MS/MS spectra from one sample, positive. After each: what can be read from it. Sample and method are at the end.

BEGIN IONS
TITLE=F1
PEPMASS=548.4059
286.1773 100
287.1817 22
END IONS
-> Ion formula probably C34H55NNaO3+. This ion alone may not settle the call. (p = 0.54). Retention 10.8 min.
Annotated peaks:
  286.1773 C16H25NNaO2+

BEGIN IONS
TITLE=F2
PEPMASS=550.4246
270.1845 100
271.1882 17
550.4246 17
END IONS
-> Ion formula probably C36H56NO3+. (p = 0.53). Retention 10.3 min.
Annotated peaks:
  270.1845 C18H24NO+
  550.4246 C36H56NO3+ precursor
Possible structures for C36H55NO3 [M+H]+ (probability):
  CCCCCC=CCC=CCCCCCCCC(=O)OCCCCCCCCCc1cc(=O)c2ccccc2[nH]1 (in silico) 0.11
  not listed 0.89

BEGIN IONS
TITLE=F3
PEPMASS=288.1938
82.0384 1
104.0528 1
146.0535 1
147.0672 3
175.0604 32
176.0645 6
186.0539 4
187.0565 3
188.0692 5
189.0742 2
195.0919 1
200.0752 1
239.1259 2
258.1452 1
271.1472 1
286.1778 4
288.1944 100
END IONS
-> Composition C18H26NO2+; not identified further. This scan alone may not settle the call. Retention 10.8 min.

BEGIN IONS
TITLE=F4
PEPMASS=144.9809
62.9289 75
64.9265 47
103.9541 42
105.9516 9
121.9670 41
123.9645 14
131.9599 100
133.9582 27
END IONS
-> Reads as inorganic or metal-containing ion. (p = 0.80). Retention 10.8 min.

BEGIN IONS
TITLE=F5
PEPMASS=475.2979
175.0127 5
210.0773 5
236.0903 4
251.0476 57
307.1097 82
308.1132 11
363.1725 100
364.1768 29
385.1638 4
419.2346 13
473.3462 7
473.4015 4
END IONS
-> C28H44O4P+; most likely C28H43O4P as [M+H]+. No structure assigned. Retention 10.1 min.

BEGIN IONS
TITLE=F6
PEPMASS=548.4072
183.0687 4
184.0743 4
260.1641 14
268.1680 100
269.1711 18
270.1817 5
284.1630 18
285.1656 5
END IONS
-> Ion formula probably C36H54NO3+. (p = 0.50). Retention 10.4 min.
Annotated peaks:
  184.0743 C12H10NO+
  260.1641 C16H22NO2+
  268.1680 C18H22NO+
  284.1630 C18H22NO2+

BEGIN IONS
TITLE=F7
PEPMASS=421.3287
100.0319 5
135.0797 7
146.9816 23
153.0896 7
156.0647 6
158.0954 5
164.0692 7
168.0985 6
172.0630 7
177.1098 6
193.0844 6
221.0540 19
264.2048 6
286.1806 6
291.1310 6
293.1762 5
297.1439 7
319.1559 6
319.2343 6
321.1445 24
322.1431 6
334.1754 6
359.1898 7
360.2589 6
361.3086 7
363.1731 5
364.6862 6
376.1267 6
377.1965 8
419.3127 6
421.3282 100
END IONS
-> Mass differences fit C2H4O2 to 361.3086. Small ions: 158.0954 C11H12N+. Formula: undetermined. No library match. Retention 10.1 min.

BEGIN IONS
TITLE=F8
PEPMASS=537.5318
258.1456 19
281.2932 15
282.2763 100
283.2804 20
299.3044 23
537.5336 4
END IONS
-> Ion formula probably C34H69N2O2+. This scan alone may not settle the call. Some main peaks are unassigned, so the spectrum may be mixed. Retention 10.8 min.

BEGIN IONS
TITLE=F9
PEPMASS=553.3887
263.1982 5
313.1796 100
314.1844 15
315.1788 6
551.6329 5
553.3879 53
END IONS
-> C30H58NaO5S+; most likely C30H58O5S as [M+Na]+. No structure assigned. (p = 0.71). Retention 10.7 min.
Annotated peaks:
  263.1982 C15H28NaO2+
  313.1796 C15H30NaO3S+
  553.3879 C30H58NaO5S+ precursor
Possible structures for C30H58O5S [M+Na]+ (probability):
  Didodecyl 3,3'-sulphinylbispropionate, CCCCCCCCCCCCOC(=O)CC[S+]([O-])CCC(=O)OCCCCCCCCCCCC 0.37
  not listed 0.63

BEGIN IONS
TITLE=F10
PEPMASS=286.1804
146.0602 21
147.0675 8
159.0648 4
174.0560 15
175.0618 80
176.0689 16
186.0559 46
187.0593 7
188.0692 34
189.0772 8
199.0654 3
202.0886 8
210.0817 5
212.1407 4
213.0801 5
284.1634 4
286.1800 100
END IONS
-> C18H24NO2+; most likely C18H23NO2 as [M+H]+. No structure assigned. This scan alone may not settle the call. (p = 0.86). Retention 10.6 min.
Annotated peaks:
  146.0602 C9H8NO+ (C9H16O lost)
  175.0618 C10H9NO2+•
  188.0692 C11H10NO2+ (C7H14 lost)
  286.1800 C18H24NO2+ precursor
Possible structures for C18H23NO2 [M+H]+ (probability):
  1-hydroxy-2-(non-1-en-1-yl)quinolin-4-one, CCCCCCCC=Cc1cc(=O)c2ccccc2n1O 0.26
  CCCCCCCC=Cc1[nH]c2ccccc2c(=O)c1O (in silico) 0.10
  not listed 0.64

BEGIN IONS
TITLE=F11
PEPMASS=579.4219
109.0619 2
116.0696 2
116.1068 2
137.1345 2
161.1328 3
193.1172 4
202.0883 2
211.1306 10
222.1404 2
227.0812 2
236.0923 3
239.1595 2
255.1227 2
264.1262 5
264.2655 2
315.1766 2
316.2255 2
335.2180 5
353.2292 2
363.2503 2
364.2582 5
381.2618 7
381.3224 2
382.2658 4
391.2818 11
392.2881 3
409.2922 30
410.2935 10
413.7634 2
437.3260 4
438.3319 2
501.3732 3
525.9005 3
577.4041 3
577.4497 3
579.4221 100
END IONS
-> Mass differences fit C6H6 to 501.3732. Small ions: 116.1068 C6H14NO+, 116.0696 C5H10NO2+. Formula: undetermined. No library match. Retention 10.3 min.

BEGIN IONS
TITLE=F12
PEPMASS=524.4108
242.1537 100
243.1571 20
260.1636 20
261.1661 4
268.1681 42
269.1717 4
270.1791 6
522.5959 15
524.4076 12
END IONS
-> C34H54NO3+; most likely C34H53NO3 as [M+H]+. No structure assigned. This scan alone may not settle the call. (p = 0.80). Retention 10.3 min.
Annotated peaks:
  242.1537 C16H20NO+
  260.1636 C16H22NO2+
  268.1681 C18H22NO+
  524.4076 C34H54NO3+ precursor

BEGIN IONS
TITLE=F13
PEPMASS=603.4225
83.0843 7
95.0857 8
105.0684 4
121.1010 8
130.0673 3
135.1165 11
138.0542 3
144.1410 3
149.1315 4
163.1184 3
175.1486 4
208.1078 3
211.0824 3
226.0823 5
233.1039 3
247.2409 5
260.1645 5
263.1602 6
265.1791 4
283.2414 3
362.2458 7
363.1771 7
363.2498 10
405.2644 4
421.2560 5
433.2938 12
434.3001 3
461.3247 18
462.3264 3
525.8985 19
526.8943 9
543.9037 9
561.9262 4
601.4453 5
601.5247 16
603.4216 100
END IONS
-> Ion formula probably C36H59O7+. This scan alone may not settle the call. Retention 10.2 min.

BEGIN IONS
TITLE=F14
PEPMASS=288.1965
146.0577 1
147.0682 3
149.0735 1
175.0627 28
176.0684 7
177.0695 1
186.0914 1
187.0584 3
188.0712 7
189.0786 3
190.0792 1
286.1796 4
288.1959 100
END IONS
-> Composition C18H26NO2+; not identified further. This scan alone may not settle the call. (p = 0.96). Retention 10.2 min.
Annotated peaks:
  147.0682 C9H9NO+•
  175.0627 C10H9NO2+•
  186.0914 C12H12NO+ (C6H14O lost)
  288.1959 C18H26NO2+ precursor

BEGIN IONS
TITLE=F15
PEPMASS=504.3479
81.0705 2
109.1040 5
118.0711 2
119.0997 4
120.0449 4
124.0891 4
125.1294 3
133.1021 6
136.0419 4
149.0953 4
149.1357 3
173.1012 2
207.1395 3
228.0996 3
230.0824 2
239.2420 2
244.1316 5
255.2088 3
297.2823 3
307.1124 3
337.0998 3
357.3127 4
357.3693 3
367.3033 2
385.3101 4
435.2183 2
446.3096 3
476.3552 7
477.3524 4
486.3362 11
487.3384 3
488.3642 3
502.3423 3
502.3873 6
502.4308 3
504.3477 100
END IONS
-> Mass differences fit H2O to 486.3362. Formula: undetermined. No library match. Retention 10.2 min.

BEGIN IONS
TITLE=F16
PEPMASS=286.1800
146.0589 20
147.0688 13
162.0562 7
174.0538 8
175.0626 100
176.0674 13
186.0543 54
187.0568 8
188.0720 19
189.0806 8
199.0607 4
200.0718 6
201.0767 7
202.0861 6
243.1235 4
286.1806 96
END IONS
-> C18H24NO2+; most likely C18H23NO2 as [M+H]+. No structure assigned. This scan alone may not settle the call. (p = 0.80). Retention 10.1 min.
Annotated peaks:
  146.0589 C9H8NO+ (C9H16O lost)
  174.0538 C10H8NO2+ (C8H16 lost)
  175.0626 C10H9NO2+•
  186.0543 C11H8NO2+ (C7H16 lost)
  202.0861 C12H12NO2+ (C6H12 lost)
  286.1806 C18H24NO2+ precursor
Possible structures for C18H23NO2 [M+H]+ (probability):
  1-hydroxy-2-(non-1-en-1-yl)quinolin-4-one, CCCCCCCC=Cc1cc(=O)c2ccccc2n1O 0.23
  3-(3-cyclohexylpropyl)-4-hydroxy-1H-quinolin-2-one, O=c1[nH]c2ccccc2c(O)c1CCCC1CCCCC1 0.04
  1-hydroxy-2-[(E)-non-2-enyl]quinolin-4-one, CCCCCCC=CCc1cc(=O)c2ccccc2n1O 0.03
  not listed 0.70

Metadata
Species: Pseudomonas aeruginosa
Acquired on: impact
Preparation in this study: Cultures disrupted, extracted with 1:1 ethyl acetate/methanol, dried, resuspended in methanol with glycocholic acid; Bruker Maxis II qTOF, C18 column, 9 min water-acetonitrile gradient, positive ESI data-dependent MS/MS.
Strain: PAO1
Time: 72 h
Setting: static 24-well plate, 37 C
Medium: ASMDM artificial sputum medium
Porcine gastric mucin % w/v: 1
Title: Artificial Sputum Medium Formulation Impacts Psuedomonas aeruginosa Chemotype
Keywords: artificial sputum medium, ASM, Biofilm
